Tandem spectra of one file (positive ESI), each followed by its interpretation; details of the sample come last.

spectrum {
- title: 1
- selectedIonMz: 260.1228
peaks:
146.0912 Th / 999 <C5H12N3O2+ (C5H6O3 lost)>;
260.1229 Th / 814 <C10H18N3O5+ (precursor)>;
137.0449 Th / 469 <C4H9O5+ (C6H9N3 lost)>;
200.1031 Th / 370;
242.1133 Th / 264 <C10H16N3O4+ (H2O lost)>;
199.0960 Th / 223;
244.1162 Th / 169;
124.0386 Th / 162 <C6H6NO2+ (C4H12N2O3 lost)>;
86.0590 Th / 134 <C4H8NO+ (C6H10N2O4 lost)>;
128.0791 Th / 107;
147.0959 Th / 102;
180.0762 Th / 99 <C8H10N3O2+ (C2H8O3 lost)>;
84.0801 Th / 98 <C5H10N+ (C5H8N2O5 lost)>;
96.0435 Th / 87 <C5H6NO+ (C5H12N2O4 lost)>;
104.0686 Th / 83;
165.0619 Th / 82;
87.0429 Th / 78 <C4H7O2+ (C6H11N3O3 lost)>;
164.0779 Th / 76;
111.0545 Th / 73 <C5H7N2O+ (C5H11NO4 lost)>;
194.0921 Th / 69 <C9H12N3O2+ (CH6O3 lost)>;
198.1126 Th / 69;
182.0864 Th / 68;
144.0669 Th / 66;
143.0320 Th / 65;
114.0647 Th / 64 <C4H8N3O+ (C6H10O4 lost)>;
143.0563 Th / 64;
132.0616 Th / 62;
166.0846 Th / 62 <C9H12NO2+ (CH6N2O3 lost)>;
212.1040 Th / 60;
101.0602 Th / 59 <C5H9O2+ (C5H9N3O3 lost)>;
223.1069 Th / 57;
95.0619 Th / 57;
198.0827 Th / 51;
124.9986 Th / 49 <C4HN2O3+ (C6H17NO2 lost)>;
136.0833 Th / 48;
129.0993 Th / 48
}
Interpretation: Best ion formula, uncertain: C10H18N3O5+. A better scan would help confirm this. It comes off at 0.5 min.

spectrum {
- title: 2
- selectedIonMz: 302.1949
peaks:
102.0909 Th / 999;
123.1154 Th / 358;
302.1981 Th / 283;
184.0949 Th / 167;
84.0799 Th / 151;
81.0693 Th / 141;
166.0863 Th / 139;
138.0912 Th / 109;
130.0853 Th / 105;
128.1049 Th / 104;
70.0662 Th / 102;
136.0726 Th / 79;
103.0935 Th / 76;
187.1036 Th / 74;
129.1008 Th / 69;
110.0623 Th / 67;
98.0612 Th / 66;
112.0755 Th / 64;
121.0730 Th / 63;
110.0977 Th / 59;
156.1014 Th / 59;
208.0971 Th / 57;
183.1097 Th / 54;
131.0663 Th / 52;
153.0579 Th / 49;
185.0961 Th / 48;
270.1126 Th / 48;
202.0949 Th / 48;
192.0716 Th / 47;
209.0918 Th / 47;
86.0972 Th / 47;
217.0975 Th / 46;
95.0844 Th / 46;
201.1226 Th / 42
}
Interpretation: Low-mass fragments fit 138.0912 C8H12NO+, 84.0799 C5H10N+, 81.0693 C6H9+. Formula candidates: C15H28NO5+ (score 0.46, explains 69%). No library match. It comes off at 3.4 min.

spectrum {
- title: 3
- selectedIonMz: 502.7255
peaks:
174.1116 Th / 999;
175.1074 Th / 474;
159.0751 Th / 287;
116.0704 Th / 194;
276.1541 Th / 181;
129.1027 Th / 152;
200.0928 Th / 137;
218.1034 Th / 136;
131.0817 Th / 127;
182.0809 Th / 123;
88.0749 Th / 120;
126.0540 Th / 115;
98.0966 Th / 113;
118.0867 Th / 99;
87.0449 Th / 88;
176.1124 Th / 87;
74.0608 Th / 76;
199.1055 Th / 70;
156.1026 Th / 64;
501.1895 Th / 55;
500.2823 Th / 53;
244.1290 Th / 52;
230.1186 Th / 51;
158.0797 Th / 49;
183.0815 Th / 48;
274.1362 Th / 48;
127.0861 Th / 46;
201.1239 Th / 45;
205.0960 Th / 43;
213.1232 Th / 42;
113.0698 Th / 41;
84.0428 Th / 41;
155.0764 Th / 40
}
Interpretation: Low-mass fragments fit 159.0751 C6H11N2O3+, 129.1027 C6H13N2O+, 118.0867 C5H12NO2+, 116.0704 C5H10NO2+, 98.0966 C6H12N+, 88.0749 C4H10NO+, 74.0608 C3H8NO+. Formula: undetermined. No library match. It comes off at 3.5 min.

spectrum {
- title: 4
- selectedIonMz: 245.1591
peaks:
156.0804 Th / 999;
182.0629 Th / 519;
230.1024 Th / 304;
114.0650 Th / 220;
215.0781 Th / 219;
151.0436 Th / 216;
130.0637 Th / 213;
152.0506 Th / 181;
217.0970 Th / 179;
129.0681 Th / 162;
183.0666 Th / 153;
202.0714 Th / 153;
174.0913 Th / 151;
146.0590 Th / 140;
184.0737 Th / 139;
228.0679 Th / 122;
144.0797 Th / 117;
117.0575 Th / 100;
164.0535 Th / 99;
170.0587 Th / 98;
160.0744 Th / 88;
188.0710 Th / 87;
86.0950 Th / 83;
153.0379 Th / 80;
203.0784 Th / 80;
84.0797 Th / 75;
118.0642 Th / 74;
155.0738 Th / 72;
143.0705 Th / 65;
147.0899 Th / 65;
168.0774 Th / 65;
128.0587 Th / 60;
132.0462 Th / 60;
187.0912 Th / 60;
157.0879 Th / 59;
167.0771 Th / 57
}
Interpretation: Best ion formula, uncertain: C10H21N4O3+. A better scan would help confirm this. Much of the strong signal is not assigned to this ion. It comes off at 3.5 min.

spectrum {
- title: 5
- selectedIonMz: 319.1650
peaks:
319.1648 Th / 999 <C17H23N2O4+ (precursor)>;
219.1123 Th / 749 <C12H15N2O2+ (C5H8O2 lost)>;
119.0586 Th / 137;
220.1136 Th / 98;
86.0964 Th / 96 <C5H12N+>;
120.0786 Th / 89;
159.1105 Th / 84;
84.0810 Th / 62 <C5H10N+>;
203.0887 Th / 57;
317.1478 Th / 51;
173.1286 Th / 49 <C8H17N2O2+ (C9H6O2 lost)>;
110.0700 Th / 45;
146.0615 Th / 40;
130.0623 Th / 39;
173.1071 Th / 35 <C11H13N2+ (C6H10O4 lost)>;
317.1937 Th / 34;
83.0480 Th / 33 <C5H7O+>;
121.0597 Th / 32 <C3H9N2O3+ (C14H14O lost)>;
181.0922 Th / 32;
168.0815 Th / 31;
174.1021 Th / 31;
201.1014 Th / 30 <C12H13N2O+ (C5H10O3 lost)>;
317.1164 Th / 30;
158.0921 Th / 29;
98.0965 Th / 29;
116.0679 Th / 29;
129.1019 Th / 29;
95.0603 Th / 28;
136.0722 Th / 28;
123.1115 Th / 27;
186.0775 Th / 27;
271.0840 Th / 27;
197.1297 Th / 26;
271.1185 Th / 26;
81.0696 Th / 26;
124.1165 Th / 26
}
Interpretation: Best ion formula, uncertain: C17H23N2O4+. It comes off at 3.7 min.

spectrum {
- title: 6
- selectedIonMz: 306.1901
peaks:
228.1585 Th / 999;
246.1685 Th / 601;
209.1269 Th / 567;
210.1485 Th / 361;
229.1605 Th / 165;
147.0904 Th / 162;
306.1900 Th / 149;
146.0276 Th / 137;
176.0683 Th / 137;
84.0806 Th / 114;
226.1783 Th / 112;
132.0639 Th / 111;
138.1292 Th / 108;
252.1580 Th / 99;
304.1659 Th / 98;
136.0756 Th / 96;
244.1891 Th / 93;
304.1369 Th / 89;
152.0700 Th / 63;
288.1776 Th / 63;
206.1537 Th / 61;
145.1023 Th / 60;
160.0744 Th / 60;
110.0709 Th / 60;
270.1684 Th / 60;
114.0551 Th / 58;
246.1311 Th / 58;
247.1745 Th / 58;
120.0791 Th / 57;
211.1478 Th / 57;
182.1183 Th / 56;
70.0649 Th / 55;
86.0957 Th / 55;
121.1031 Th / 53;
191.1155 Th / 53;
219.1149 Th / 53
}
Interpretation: Losses from the precursor: C2H4O2 to 246.1685. Low-mass fragments fit 136.0756 C8H10NO+, 132.0639 C5H10NO3+, 114.0551 C5H8NO2+, 86.0957 C5H12N+, 84.0806 C5H10N+, 70.0649 C4H8N+. Formula: undetermined. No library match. It comes off at 3.8 min.

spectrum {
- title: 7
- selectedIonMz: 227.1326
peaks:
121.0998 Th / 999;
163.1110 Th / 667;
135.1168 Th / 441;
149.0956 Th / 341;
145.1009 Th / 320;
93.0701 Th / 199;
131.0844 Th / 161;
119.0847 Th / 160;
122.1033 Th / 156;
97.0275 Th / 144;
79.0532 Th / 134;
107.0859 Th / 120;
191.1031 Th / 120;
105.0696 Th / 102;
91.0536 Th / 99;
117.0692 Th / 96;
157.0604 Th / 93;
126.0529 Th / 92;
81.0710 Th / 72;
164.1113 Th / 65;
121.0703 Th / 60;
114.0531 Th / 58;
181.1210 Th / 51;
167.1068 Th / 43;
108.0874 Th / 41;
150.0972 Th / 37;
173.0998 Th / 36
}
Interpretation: Low-mass fragments fit 135.1168 C10H15+, 107.0859 C8H11+, 105.0696 C8H9+, 93.0701 C7H9+. Formula: undetermined. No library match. It comes off at 4.0 min.

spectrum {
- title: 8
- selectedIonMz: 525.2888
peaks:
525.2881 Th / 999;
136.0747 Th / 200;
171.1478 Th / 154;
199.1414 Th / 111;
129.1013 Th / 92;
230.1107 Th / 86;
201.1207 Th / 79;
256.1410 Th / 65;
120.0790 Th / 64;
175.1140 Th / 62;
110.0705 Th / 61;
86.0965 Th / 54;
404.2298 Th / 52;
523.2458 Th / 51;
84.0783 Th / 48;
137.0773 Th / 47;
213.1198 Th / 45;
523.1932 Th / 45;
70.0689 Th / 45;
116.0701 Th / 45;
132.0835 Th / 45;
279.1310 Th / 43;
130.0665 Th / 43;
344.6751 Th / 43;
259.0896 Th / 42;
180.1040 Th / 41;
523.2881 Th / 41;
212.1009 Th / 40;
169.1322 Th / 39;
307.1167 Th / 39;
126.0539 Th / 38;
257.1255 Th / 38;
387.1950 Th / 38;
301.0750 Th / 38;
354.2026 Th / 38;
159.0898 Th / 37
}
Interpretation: Low-mass fragments fit 116.0701 C5H10NO2+, 86.0965 C5H12N+. Formula: undetermined. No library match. It comes off at 4.2 min.

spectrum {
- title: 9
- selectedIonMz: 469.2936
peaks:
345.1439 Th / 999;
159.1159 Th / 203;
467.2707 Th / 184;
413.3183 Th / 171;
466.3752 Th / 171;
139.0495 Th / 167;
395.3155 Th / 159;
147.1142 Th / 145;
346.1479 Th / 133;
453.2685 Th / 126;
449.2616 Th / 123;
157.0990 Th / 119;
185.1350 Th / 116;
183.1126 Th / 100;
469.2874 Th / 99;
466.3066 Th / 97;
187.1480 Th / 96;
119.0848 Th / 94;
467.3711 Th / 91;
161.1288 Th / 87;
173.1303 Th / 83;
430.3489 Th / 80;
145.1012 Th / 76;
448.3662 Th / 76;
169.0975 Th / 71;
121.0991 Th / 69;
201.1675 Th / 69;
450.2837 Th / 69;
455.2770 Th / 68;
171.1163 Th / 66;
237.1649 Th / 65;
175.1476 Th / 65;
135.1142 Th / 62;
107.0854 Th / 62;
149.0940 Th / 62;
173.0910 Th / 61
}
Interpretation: Low-mass fragments fit 171.1163 C13H15+, 159.1159 C12H15+, 145.1012 C11H13+, 119.0848 C9H11+, 107.0854 C8H11+. Formula: undetermined. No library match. It comes off at 5.1 min.

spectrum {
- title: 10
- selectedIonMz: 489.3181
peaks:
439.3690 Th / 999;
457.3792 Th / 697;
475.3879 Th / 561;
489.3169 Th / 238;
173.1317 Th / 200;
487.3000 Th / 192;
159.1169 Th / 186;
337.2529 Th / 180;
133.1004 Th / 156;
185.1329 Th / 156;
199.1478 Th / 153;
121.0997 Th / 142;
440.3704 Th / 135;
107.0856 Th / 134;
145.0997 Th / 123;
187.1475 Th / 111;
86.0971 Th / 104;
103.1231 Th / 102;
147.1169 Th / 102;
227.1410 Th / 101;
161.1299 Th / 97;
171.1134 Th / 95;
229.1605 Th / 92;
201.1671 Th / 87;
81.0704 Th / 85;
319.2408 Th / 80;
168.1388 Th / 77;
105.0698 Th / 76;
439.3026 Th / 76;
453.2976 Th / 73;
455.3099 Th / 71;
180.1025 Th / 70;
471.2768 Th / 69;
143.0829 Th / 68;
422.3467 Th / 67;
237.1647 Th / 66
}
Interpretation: Low-mass fragments fit 173.1317 C13H17+, 159.1169 C12H15+, 147.1169 C11H15+, 133.1004 C10H13+, 107.0856 C8H11+, 105.0698 C8H9+, 103.1231 C5H15N2+, 86.0971 C5H12N+, 81.0704 C6H9+. Formula: undetermined. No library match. It comes off at 5.2 min.

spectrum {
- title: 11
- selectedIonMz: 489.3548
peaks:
487.3431 Th / 999;
191.1779 Th / 721 <C14H23+>;
187.1472 Th / 499 <C14H19+>;
159.1168 Th / 397 <C12H15+>;
173.1308 Th / 394 <C13H17+>;
161.1327 Th / 362 <C12H17+>;
199.1486 Th / 349 <C15H19+>;
147.1165 Th / 347 <C11H15+>;
201.1625 Th / 345 <C15H21+>;
185.1306 Th / 334 <C14H17+>;
189.1639 Th / 322 <C14H21+>;
145.1003 Th / 313 <C11H13+>;
121.1002 Th / 268 <C9H13+>;
135.1157 Th / 259 <C10H15+>;
163.1469 Th / 250 <C12H19+>;
233.1520 Th / 242 <C15H21O2+>;
175.1478 Th / 237 <C13H19+>;
441.3377 Th / 234;
171.1158 Th / 227 <C13H15+>;
217.1584 Th / 224 <C15H21O+>;
203.1433 Th / 221 <C14H19O+>;
149.1313 Th / 220 <C11H17+>;
133.1012 Th / 219 <C10H13+>;
235.1690 Th / 217 <C15H23O2+>;
119.0847 Th / 213 <C9H11+>;
207.1729 Th / 211 <C14H23O+>;
245.1547 Th / 197;
203.1794 Th / 186 <C15H23+>;
469.3284 Th / 183;
177.1645 Th / 182;
425.3029 Th / 180 <C28H41O3+ (C2H8O2 lost)>;
107.0864 Th / 176;
149.0950 Th / 173 <C10H13O+>;
205.1582 Th / 149 <C14H21O+>;
215.1405 Th / 141 <C15H19O+>;
109.0995 Th / 140 <C8H13+>
}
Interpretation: Composition C30H49O5+; not identified further. It comes off at 5.9 min.

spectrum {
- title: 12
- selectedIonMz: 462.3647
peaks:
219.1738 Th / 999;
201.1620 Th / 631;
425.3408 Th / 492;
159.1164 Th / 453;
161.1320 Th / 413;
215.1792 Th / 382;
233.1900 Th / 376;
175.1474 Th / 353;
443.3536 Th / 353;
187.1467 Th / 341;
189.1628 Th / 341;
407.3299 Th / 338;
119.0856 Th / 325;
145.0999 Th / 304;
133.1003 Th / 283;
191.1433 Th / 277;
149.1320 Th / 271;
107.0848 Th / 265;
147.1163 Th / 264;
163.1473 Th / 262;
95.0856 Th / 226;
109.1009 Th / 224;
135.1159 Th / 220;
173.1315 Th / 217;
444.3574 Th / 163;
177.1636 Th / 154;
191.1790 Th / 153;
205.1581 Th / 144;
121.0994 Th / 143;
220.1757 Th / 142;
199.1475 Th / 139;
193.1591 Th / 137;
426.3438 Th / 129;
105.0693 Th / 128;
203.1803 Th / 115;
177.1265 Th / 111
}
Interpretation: Best ion formula, uncertain: C29H49O4+. What was isolated is the M+1 isotope of that ion. It comes off at 6.0 min.

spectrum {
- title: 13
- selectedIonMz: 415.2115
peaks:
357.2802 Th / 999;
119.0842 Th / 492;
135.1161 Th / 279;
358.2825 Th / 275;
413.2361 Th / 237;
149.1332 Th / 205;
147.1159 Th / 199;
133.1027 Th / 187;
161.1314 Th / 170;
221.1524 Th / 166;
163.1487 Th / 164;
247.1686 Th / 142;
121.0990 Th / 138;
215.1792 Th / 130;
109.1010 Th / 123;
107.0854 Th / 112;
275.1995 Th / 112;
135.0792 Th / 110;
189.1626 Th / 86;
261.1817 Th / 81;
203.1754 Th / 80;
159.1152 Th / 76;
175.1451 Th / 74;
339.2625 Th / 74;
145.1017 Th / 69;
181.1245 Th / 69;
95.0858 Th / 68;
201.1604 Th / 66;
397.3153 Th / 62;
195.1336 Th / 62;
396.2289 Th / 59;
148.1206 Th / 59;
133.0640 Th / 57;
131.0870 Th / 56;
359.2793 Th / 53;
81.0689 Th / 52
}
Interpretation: Best ion formula, uncertain: C24H31O6+. A better scan would help confirm this. It comes off at 6.6 min.

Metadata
Organism or sample type: Rattus norvegicus
Mass spectrometer: impact
Study design: Untargeted LC-MS/MS metabolomics of rat cecal contents arranged in a 96-deep-well plate, with blank wells interleaved between samples.
Sample metadata: method: C18 reversed-phase UHPLC, positive mode, Bruker maXis Impact; material: cecal content
Repository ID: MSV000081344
